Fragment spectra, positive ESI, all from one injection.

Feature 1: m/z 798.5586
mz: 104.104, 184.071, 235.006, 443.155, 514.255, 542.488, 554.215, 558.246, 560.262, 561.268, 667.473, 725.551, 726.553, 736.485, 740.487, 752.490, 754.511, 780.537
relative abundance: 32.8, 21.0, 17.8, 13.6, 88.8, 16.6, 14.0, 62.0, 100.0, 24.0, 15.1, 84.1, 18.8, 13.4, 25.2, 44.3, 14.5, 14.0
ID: Composition C42H82NNaO9P+; not identified further. Another ion of the same compound would help confirm this. tR 13.4 min.

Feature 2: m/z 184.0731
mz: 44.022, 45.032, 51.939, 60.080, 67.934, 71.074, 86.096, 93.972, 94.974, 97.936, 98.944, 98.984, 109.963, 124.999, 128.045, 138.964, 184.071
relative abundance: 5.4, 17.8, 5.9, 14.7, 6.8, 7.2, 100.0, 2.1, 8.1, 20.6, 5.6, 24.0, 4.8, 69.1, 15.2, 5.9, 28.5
ann: -, C2H5O+, -, C3H10N+, -, -, C5H12N+ (loss of H3PO4), -, -, -, -, H4O4P+ (loss of C5H11N), -, C2H6O4P+ (loss of C3H9N), -, -, precursor
ID: Composition C5H15NO4P+; not identified further. (p = 1.00). tR 13.0 min.
Candidates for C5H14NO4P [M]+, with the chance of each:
Phosphocholine, C[N+](C)(C)CCOP(=O)([O-])O, p=46%
other, p=54%

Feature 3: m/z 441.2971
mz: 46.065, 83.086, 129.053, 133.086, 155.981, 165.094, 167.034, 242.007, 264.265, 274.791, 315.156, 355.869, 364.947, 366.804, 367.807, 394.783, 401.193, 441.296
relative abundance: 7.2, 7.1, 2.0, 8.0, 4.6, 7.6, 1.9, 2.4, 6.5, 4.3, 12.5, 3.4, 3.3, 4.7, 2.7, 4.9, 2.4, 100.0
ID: Ion formula probably C26H42NaO4+. tR 13.0 min.

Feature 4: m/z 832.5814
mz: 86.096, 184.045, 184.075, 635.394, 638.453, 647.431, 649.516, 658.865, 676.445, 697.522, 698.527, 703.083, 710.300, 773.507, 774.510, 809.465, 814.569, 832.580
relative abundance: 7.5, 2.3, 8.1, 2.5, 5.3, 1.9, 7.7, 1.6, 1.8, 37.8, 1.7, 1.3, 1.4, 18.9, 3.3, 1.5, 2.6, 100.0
ann: C5H12N+, -, C12H10NO+, -, -, -, -, -, -, C42H75NaO4P+, -, -, -, C43H75NaO8P+ (loss of C3H9N), -, -, C46H82NNaO7P+ (loss of H2O), precursor
ID: A weak lead: PC 38:4, C46H84NO8P, [M+Na]+. (p = 0.58). tR 12.9 min.

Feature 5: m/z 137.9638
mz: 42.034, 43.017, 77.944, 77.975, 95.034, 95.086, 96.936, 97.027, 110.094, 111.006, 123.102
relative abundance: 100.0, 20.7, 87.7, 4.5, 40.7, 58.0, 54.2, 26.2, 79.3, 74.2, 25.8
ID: Unknown. tR 13.3 min.

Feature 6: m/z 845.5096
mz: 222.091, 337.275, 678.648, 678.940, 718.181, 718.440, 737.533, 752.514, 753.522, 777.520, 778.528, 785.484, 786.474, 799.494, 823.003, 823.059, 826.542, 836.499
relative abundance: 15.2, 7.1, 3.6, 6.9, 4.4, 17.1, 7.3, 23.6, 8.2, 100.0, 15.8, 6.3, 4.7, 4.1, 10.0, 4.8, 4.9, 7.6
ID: Ion formula probably C46H79KO9P+. Another ion of the same compound would help confirm this. tR 13.2 min.

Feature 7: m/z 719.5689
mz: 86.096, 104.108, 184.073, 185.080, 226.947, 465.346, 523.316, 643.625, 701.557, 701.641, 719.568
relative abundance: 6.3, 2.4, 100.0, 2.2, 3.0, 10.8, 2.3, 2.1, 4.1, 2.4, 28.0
ann: C5H12N+, -, C5H15NO4P+, -, -, -, -, -, C39H78N2O6P+ (loss of H2O), -, precursor
ID: Likely formula C39H79N2O7P ([M+H]+, ion C39H80N2O7P+). (p = 0.88). tR 12.7 min.

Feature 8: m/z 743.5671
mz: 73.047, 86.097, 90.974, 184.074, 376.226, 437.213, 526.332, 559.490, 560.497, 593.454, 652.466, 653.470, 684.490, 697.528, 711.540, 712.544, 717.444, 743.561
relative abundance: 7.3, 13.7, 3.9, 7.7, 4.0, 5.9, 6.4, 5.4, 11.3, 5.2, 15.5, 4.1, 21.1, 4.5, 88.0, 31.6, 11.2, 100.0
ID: Losses from the precursor: CH4O to 711.540, C3H9N to 684.490. Fragments with one fitting formula: 86.097 C5H12N+. tR 13.2 min.

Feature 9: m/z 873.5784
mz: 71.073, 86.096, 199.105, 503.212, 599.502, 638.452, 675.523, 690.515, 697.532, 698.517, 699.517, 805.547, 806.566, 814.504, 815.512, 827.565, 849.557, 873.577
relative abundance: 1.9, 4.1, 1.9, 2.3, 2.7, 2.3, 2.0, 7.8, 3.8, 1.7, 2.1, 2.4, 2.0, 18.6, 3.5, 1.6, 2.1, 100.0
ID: Losses from the precursor: C3H9N to 814.504. Fragments with one fitting formula: 86.096 C5H12N+. Possible markers: 86.096 (leucine or isoleucine immonium). tR 12.9 min.

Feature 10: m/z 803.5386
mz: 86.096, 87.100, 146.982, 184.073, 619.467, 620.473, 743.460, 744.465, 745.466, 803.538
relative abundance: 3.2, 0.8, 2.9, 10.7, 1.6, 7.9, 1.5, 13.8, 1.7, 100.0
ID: Losses from the precursor: C3H9N to 744.465. Fragments with one fitting formula: 86.096 C5H12N+. tR 13.3 min.

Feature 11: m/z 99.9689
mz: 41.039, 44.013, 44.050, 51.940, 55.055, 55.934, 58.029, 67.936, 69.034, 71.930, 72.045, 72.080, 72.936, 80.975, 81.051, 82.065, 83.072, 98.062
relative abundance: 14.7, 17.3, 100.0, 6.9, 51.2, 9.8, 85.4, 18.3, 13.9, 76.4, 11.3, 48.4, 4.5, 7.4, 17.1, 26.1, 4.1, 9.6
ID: No annotation. tR 12.8 min.

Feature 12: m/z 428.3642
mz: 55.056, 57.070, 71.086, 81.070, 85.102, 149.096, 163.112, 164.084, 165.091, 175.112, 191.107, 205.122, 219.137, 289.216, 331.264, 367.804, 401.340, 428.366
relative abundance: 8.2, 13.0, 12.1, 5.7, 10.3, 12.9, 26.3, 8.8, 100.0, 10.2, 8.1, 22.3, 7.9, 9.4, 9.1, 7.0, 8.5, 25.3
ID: Fragments with one fitting formula: 163.112 C11H15O+, 149.096 C10H13O+, 85.102 C6H13+, 81.070 C6H9+, 71.086 C5H11+, 57.070 C4H9+. tR 13.3 min.

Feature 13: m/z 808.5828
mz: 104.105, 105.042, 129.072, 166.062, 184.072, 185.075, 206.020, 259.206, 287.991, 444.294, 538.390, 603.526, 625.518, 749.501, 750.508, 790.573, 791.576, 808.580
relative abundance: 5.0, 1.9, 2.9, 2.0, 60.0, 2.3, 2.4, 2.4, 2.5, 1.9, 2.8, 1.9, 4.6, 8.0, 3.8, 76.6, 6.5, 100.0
ann: -, -, -, -, C5H15NO4P+, -, -, -, -, -, -, -, -, -, C42H73NO8P+ (loss of C4H10), C46H81NO7P+ (loss of H2O), -, precursor
ID: Likely formula C46H82NO8P ([M+H]+, ion C46H83NO8P+). Likely class: Glycerophospholipids. (p = 0.90). tR 12.8 min.

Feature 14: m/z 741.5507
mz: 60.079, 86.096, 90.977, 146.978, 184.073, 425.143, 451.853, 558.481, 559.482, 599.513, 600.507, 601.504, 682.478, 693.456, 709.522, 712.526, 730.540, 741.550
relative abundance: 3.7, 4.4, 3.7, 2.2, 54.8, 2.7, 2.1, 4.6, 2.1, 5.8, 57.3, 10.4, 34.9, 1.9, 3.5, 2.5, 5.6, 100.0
ann: C3H10N+, C5H12N+, -, -, C5H15NO4P+, -, -, -, -, -, C35H71NO4P+, -, C38H69NO7P+ (loss of C3H9N), -, C40H74N2O6P+ (loss of CH4O), C40H75NO7P+ (loss of CH3N), -, precursor
ID: Ion formula probably C41H78N2O7P+. (p = 0.58). tR 13.2 min.

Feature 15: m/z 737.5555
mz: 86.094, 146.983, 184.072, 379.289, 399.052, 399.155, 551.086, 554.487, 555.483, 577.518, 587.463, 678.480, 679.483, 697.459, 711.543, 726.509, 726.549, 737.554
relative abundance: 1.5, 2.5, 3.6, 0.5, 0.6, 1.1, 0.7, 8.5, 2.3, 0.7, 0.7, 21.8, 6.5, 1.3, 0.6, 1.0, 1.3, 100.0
ann: -, C4H4O4P+, -, -, -, -, -, -, -, -, -, C37H70NNaO6P+ (loss of C3H9N), -, -, -, -, -, precursor
ID: Likely formula C40H79N2O6P ([M+Na]+, ion C40H79N2NaO6P+). (p = 0.94). tR 13.4 min.

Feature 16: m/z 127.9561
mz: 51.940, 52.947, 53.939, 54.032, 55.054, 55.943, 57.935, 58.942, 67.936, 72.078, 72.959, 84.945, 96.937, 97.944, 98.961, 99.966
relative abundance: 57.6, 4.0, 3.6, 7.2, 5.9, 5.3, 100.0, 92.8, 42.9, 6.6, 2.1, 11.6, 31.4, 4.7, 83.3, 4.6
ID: Likely inorganic or metal-containing ion. (p = 0.80). tR 13.5 min.

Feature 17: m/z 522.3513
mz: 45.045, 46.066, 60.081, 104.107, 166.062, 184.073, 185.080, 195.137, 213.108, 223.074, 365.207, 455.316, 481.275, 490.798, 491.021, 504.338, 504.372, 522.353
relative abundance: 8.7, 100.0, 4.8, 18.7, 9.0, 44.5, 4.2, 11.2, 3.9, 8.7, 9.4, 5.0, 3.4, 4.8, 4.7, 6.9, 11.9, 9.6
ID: Fragments with one fitting formula: 104.107 C5H14NO+, 46.066 C2H8N+. Possible markers: 104.107 (choline). Ranked ion formulas (unconfirmed): C28H48N3O6+ (75% of fragment height). tR 12.7 min.

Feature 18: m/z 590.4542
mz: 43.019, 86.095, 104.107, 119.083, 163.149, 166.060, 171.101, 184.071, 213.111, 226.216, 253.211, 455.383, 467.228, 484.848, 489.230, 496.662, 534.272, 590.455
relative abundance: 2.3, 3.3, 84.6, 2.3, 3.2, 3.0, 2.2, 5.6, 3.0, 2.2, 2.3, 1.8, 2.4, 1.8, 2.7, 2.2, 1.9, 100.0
ann: -, -, C5H14NO+, -, -, -, -, C5H15NO4P+, -, -, -, -, -, -, -, -, -, precursor
ID: A weak lead: LPC O-24:2, C32H64NO6P, [M+H]+. (p = 0.52). tR 12.7 min.

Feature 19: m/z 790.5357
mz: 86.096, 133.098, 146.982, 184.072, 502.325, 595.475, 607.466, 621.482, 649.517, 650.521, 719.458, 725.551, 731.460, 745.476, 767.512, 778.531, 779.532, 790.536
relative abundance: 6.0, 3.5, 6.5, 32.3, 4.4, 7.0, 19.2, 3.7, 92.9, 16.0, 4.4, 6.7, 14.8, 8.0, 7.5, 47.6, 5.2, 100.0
ann: C5H12N+, -, -, C5H15NO4P+, C26H49NO6P+, -, -, -, C43H69O4+, -, C41H68O8P+ (loss of C4H9N), -, C42H68O8P+ (loss of C3H9N), C43H70O8P+ (loss of C2H7N), -, -, -, precursor
ID: Ion formula probably C45H77NO8P+. Likely class: Glycerophospholipids. (p = 0.89). tR 13.5 min.

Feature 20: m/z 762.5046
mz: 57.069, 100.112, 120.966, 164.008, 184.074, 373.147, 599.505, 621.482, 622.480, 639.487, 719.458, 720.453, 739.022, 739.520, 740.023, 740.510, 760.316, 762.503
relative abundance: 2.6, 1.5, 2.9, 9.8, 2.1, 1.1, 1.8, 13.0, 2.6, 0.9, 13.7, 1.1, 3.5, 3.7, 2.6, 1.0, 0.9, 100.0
ann: C4H9+, C6H14N+, -, C2H8NNaO4P+, C12H10NO+, -, -, -, -, C39H69NaO3P+, C39H69NaO8P+ (loss of C2H5N), C38H68NNaO8P+ (loss of C3H6), -, -, -, -, -, precursor
ID: Ion formula probably C41H74NNaO8P+. (p = 0.84). tR 13.5 min.

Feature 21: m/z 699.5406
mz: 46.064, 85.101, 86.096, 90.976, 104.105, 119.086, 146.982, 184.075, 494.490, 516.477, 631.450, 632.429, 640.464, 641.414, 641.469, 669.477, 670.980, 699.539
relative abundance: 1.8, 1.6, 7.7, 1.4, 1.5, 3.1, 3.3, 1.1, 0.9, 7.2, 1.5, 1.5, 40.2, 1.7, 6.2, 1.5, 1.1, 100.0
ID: Losses from the precursor: C3H9N to 640.464. Fragments with one fitting formula: 119.086 C9H11+, 86.096 C5H12N+. tR 13.2 min.

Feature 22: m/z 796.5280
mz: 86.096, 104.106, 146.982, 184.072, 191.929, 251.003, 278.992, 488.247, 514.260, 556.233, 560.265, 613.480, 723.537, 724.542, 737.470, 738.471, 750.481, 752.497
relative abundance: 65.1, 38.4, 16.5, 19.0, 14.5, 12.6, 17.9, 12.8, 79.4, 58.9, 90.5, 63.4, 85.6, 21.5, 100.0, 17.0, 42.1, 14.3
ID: Losses from the precursor: C2H6O to 750.481. Fragments with one fitting formula: 104.106 C5H14NO+, 86.096 C5H12N+. Possible markers: 104.106 (choline). tR 13.1 min.

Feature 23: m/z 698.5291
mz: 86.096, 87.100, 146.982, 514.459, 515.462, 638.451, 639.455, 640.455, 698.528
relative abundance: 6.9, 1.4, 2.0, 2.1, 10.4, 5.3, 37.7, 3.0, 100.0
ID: Ion formula probably C37H75N2NaO6P+. What was isolated is the M+1 isotope of that ion. (p = 0.62). tR 13.0 min.

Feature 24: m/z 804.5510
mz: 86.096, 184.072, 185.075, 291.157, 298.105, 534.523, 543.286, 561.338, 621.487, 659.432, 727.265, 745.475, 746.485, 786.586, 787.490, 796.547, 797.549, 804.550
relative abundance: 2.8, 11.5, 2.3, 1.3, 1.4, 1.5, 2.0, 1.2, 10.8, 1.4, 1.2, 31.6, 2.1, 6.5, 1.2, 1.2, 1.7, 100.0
ann: C5H12N+, -, -, -, -, -, -, -, C41H65O4+, -, -, C41H71NaO8P+ (loss of C3H9N), -, -, -, -, -, precursor
ID: Ion formula probably C44H80NNaO8P+. (p = 0.69). tR 12.7 min.

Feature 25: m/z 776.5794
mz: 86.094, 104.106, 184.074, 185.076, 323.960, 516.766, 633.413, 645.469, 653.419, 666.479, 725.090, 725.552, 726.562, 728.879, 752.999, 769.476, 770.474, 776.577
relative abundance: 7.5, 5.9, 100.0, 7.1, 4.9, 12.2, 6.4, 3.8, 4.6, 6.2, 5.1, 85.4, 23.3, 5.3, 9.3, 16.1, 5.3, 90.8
ann: -, C5H14NO+, -, -, -, -, C33H62O9P+, -, -, -, -, -, C38H81NO9P+ (loss of C4H2), -, -, -, -, precursor
ID: Likely the lipid PC 34:1;O (C42H82NO9P, [M+H]+). (p = 0.75). tR 13.4 min.

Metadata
Sample origin: Homo sapiens
MS platform: 6545 Q-TOF LC/MS
Dose: 5 uL injection
Method: reversed-phase LC
Data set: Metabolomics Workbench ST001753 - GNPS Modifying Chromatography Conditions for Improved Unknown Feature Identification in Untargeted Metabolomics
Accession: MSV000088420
